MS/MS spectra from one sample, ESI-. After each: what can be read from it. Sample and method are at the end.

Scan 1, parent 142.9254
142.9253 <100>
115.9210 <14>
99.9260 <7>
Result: Best ion formula, uncertain: C3BrN2-. RT = 5.2 min Collision energy 40.

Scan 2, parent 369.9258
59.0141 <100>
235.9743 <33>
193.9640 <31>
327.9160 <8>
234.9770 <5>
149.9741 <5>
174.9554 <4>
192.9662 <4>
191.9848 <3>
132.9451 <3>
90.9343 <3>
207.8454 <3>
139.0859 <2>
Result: Likely inorganic or metal-containing ion. RT = 5.2 min Collision energy 40.

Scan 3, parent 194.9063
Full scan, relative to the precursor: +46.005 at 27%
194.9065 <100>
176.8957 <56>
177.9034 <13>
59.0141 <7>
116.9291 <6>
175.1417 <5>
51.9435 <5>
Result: Likely inorganic or metal-containing ion. RT = 5.3 min Collision energy 40.

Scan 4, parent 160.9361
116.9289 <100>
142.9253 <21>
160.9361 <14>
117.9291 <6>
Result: Likely inorganic or metal-containing ion. RT = 5.3 min Collision energy 40.

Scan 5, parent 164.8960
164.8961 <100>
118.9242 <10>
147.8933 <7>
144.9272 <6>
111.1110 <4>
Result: Likely inorganic or metal-containing ion. RT = 5.3 min Collision energy 40.

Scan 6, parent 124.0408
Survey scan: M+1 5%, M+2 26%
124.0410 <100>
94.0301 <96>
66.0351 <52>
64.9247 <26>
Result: Likely formula C6H7NO2 ([M-H]-, ion C6H6NO2-). RT = 5.3 min Collision energy 40.
Fragment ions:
- 124.0410 precursor
- 94.0301 C5H4NO- (loss of CH2O)
- 66.0351 C4H4N- (loss of C2H2O2)
Candidates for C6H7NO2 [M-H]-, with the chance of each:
- 5-(hydroxymethyl)-1H-pyrrole-2-carbaldehyde, O=Cc1ccc(CO)[nH]1 10%
- 2-hydroxy-1-(1H-pyrrol-2-yl)ethanone, O=C(CO)c1ccc[nH]1 (in silico) 6%
- 6-(hydroxymethyl)pyridin-3-ol, OCc1ccc(O)cn1 4%
- other 80%

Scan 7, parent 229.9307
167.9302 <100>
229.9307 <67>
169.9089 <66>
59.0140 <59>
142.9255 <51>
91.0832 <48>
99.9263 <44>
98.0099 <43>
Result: Likely inorganic or metal-containing ion. A better scan would help confirm this. RT = 5.3 min Collision energy 40.

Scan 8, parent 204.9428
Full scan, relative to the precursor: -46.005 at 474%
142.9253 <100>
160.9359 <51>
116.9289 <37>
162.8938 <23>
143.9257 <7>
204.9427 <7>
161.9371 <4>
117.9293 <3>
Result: Likely inorganic or metal-containing ion. RT = 5.3 min Collision energy 40.

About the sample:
Species: Mus musculus
Instrument: Thermo Q Exactive HF hybrid Orbitrap
Genotype: Shank3b knockout
Material: anterior cingulate cortex
This injection: chromatography: Reversed phase; Thermo Hypersil GOLD aQ (100 x 2.1mm,1.9um); treatment: KO; sample source: Anterior Cingulate Cortex
Title: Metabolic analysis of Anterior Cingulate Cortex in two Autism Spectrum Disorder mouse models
